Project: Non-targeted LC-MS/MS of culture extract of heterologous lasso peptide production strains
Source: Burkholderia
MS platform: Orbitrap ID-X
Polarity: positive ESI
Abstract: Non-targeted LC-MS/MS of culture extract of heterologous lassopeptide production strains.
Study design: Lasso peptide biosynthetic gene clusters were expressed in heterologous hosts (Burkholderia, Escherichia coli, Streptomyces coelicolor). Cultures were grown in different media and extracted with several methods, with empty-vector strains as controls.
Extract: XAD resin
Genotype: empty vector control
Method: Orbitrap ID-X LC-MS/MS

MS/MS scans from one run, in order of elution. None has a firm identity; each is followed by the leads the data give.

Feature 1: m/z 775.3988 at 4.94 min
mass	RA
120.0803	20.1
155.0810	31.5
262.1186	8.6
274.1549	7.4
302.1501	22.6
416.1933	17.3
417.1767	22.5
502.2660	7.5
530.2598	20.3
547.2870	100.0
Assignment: By mass alone: 120.0803 C8H10N+. Possible markers: 120.0803 (phenylalanine immonium). No confident formula. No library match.

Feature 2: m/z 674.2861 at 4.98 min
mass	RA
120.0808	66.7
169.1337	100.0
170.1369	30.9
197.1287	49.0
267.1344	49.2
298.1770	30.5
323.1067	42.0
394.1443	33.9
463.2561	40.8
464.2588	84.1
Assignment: By mass alone: 169.1337 C9H17N2O+, 120.0808 C8H10N+. Possible markers: 120.0808 (phenylalanine immonium). No confident formula. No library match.

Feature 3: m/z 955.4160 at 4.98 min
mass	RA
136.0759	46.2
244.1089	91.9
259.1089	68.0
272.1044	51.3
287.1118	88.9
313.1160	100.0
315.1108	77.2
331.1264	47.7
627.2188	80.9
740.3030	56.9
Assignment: By mass alone: 136.0759 C8H10NO+. Possible markers: 136.0759 (tyrosine immonium). No confident formula. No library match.
